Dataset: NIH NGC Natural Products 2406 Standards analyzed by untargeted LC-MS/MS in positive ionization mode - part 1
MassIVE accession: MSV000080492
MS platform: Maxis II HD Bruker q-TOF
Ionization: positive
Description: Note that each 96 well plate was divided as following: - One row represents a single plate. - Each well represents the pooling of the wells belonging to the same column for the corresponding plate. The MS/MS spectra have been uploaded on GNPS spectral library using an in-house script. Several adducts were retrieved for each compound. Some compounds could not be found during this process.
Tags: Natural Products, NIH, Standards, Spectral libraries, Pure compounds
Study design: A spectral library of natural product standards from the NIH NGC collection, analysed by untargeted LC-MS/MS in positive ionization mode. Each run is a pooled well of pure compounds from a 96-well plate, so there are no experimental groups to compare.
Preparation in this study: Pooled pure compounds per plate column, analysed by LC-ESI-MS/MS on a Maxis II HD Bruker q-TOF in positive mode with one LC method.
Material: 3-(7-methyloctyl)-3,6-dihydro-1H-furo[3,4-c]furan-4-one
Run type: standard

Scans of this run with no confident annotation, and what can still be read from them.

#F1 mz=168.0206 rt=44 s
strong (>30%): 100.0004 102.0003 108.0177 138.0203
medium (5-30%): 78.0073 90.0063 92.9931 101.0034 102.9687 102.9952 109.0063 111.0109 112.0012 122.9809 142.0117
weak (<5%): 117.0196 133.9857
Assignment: Likely magnesium adduct ion: MgC5H8N2OS+.

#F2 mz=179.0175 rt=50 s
strong (>30%): 101.0043 [C2H6NaOS+]
medium (5-30%): 106.0119 140.0126 142.9707
Assignment: Best ion formula, uncertain: C4H12NaO2S2+. This scan alone may not settle the call.

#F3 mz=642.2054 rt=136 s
strong (>30%): 301.0691 [C16H13O6+]
medium (5-30%): 231.0630 [C13H11O4+] 302.0732 463.1224 [C22H23O11+]
weak (<5%): 464.1275
Assignment: Ion C28H36NO16+, likely [M+NH4]+ of C28H32O16; structure open.

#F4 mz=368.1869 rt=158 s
strong (>30%): 281.1146 [C18H17O3+] 311.1291 [C19H19O4+]
medium (5-30%): 107.0529 128.0628 195.0794 [C14H11O+] 207.0789 [C15H11O+] 238.0907 238.1309 247.1074 250.0975 263.1069 [C18H15O2+] 265.1282 276.1117 282.1241 293.1201 294.1227 312.1345 317.1433 350.1825
weak (<5%): 147.0750 150.1031 178.0705 187.0752 [C12H11O2+] 223.0737 [C15H11O2+] 237.0953 275.0950 307.1201 333.1448
Assignment: Best ion formula, uncertain: C22H26NO4+.

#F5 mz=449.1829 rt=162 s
strong (>30%): 91.0560 [C7H7+] 115.0534 [C9H7+] 123.0812 [C8H11O+] 135.0782 [C4H11N2O3+] 139.0395 [C7H7O3+] 163.0775 175.0773 [C11H11O2+] 218.0980 [C16H12N+] 231.0683 245.0822
medium (5-30%): 83.0533 95.0892 137.0936 [C4H13N2O3+] 142.0804 151.0327 153.0708 [C12H9+] 153.0943 167.0695 [C9H11O3+] 176.0472 191.0722 214.9158 217.0930 [C7H13N4O4+] 219.0694 246.0970 307.1323 313.1117 [C19H13N4O+] 329.9845 331.1198 [C19H15N4O2+]
Assignment: Tentatively Tryptoquivaline P, COC(=O)C(CC1(O)c2ccccc2N2C(=O)C(C)(C)NC21)n1cnc2ccccc2c1=O (C24H24N4O5, [M+H]+). This scan alone may not settle the call.
Possible structures for C24H24N4O5 [M+H]+ (probability): Tryptoquivaline P, COC(=O)C(CC1(O)c2ccccc2N2C(=O)C(C)(C)NC21)n1cnc2ccccc2c1=O: 0.57 | none of these: 0.43

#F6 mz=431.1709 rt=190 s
strong (>30%): 137.0222 [C7H5O3+] 175.0748 [C11H11O2+] 193.0859 [C11H13O3+] 329.1011 [C18H17O6+]
medium (5-30%): 109.0639 [C7H9O+] 115.0560 [C9H7+] 138.0242 139.0356 147.0831 148.0527 151.0707 155.0600 160.0550 161.0597 [C10H9O2+] 163.0767 [C10H11O2+] 176.0535 191.0687 [C11H11O3+] 202.0943 219.0607 238.9819 245.0818 [C14H13O4+] 259.0918 261.0765 [C14H13O5+] 263.0886 [C14H15O5+] 284.1066 330.1159 335.0157 366.1463
Assignment: Best ion formula, uncertain: C23H27O8+. This scan alone may not settle the call.

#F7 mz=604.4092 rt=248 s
strong (>30%): 87.0441 [C4H7O2+] 103.0382 [C4H7O3+] 121.0635 [C8H9O+] 147.0782 291.2320 [C19H31O2+] 461.2395 [C22H37O10+] 604.4042 [C31H58NO10+ (precursor)]
medium (5-30%): 85.1025 [C6H13+] 90.0656 107.0465 133.0869 [C6H13O3+] 135.0504 135.0774 149.0940 175.0826 175.0970 [C8H15O4+] 191.0921 [C8H15O5+] 207.1235 [C9H19O5+] 209.1154 [C12H17O3+] 211.1349 235.1150 [C10H19O6+] 247.2049 [C17H27O+] 253.1425 [C14H21O4+] 273.2175 292.2357 335.2647 449.2303 587.3812 [C31H55O10+]
Assignment: Best ion formula, uncertain: C31H58NO10+. This scan alone may not settle the call.
Possible structures for C31H54O10 [M+NH4]+ (probability): CCCCCCCCCc1ccc(OCCOCCOCCOCCOCCOCCOCCOCC(=O)O)cc1: 0.10 | none of these: 0.90

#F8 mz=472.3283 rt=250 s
strong (>30%): 105.0691 [C8H9+] 121.0639 [C8H9O+] 133.0663 [C9H9O+] 135.0796 [C9H11O+] 165.0920 [C10H13O2+] 197.1149 275.2327 283.1502 329.1584 [C16H25O7+]
medium (5-30%): 71.0886 79.0229 87.0453 [C4H7O2+] 93.0685 [C7H9+] 95.0513 95.0908 103.0374 [C4H7O3+] 107.0472 139.0765 [C8H11O2+] 147.0616 149.0966 [C10H13O+] 177.1147 181.1084 [C7H17O5+] 221.1156 [C13H17O3+] 265.1393 283.1240 287.8805 291.2277 391.2861 [C24H39O4+]
Assignment: [M+NH4]+ of C25H42O7; a weak lead is CCCCCCCCCc1ccc(OCCOCCOCCOCCOCC(=O)O)cc1 or something close to it. This scan alone may not settle the call.
Possible structures for C25H42O7 [M+NH4]+ (probability): CCCCCCCCCc1ccc(OCCOCCOCCOCCOCC(=O)O)cc1: 0.17 | CCC(C)CCC(CC)c1ccc(OCCOCCOCCOCCOCC(=O)O)cc1: 0.08 | CCCCCCC(C)(C)c1ccc(OCCOCCOCCOCCOCC(=O)O)cc1 (in silico): 0.04 | none of these: 0.71

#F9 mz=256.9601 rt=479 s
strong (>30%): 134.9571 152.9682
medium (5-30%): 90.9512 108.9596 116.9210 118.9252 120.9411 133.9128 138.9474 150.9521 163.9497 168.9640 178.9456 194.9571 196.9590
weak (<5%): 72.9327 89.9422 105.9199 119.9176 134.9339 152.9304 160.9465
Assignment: Likely inorganic or metal-containing ion.
